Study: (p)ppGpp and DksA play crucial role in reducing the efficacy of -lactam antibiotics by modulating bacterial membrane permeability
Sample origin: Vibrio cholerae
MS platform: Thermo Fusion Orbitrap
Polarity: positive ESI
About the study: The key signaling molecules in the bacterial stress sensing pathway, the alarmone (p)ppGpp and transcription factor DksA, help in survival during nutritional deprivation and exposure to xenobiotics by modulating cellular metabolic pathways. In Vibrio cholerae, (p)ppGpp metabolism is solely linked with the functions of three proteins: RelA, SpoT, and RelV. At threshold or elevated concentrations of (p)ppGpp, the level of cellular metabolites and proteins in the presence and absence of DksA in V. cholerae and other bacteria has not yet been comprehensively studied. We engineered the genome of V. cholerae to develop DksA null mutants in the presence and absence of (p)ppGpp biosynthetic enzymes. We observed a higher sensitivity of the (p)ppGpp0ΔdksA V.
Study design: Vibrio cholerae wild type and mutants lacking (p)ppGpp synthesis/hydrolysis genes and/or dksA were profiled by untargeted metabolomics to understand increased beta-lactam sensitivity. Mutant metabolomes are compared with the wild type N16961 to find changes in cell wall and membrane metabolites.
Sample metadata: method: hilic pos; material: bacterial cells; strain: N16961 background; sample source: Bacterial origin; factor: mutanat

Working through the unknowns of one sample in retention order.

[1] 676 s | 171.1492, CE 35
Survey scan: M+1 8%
55.0545 21 C4H7+ (C5H12N2O lost)
72.0448 100 C3H6NO+ (C6H13N lost)
83.0814 13
83.0859 17 C6H11+ (C3H8N2O lost)
89.0712 56 C3H9N2O+ (C6H10 lost)
103.0764 14
112.8961 18
171.1497 46 precursor
Call: C9H19N2O+; most likely C9H18N2O as [M+H]+. No structure assigned. Estimated probability 0.87.
Chance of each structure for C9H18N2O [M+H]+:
- 3-Cyclohexyl-1,1-dimethylurea, CN(C)C(=O)NC1CCCCC1: 0.14
- something else: 0.86

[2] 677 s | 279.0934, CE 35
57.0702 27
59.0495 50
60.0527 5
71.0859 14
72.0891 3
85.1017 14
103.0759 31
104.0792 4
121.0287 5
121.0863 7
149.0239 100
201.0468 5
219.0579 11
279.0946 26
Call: Best ion formula, uncertain: C18H16OP+. Some main peaks are unassigned, so the spectrum may be mixed. The spectrum may be mixed.

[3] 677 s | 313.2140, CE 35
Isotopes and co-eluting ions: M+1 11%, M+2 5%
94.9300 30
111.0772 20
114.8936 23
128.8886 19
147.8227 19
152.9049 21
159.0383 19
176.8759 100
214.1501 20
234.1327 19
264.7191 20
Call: Ion formula C16H34KO3+; adduct and structure open. This ion alone may not settle the call. Some main peaks are unassigned, so the spectrum may be mixed.

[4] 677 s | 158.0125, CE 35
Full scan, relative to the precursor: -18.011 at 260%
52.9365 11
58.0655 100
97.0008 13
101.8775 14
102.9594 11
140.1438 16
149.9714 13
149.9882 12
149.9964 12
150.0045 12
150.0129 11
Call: No annotation.

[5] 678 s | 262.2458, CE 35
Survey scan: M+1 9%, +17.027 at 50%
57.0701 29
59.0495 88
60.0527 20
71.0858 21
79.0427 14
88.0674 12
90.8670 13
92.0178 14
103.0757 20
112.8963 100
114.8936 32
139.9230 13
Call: Ion formula C15H33O3+; adduct and structure open. The selected precursor is its M+1 isotope peak.

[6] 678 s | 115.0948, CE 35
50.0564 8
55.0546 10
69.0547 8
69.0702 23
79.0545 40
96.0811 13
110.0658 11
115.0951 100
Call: Tentatively Caprolactam, OC1=NCCCCC1 (C6H11NO, [M+H]+). The selected precursor is its M+1 isotope peak. Estimated probability 0.68. The spectrum may be mixed.

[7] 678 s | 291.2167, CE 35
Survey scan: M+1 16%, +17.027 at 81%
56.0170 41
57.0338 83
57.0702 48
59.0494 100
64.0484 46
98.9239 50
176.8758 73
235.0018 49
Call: Best ion formula, uncertain: C15H31O5+. Some main peaks are unassigned, so the spectrum may be mixed.

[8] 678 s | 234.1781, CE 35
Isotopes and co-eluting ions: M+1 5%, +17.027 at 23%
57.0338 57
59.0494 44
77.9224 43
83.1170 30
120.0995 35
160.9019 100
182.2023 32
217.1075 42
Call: Ion formula C12H25O4+; adduct and structure open. The selected precursor is its M+1 isotope peak.
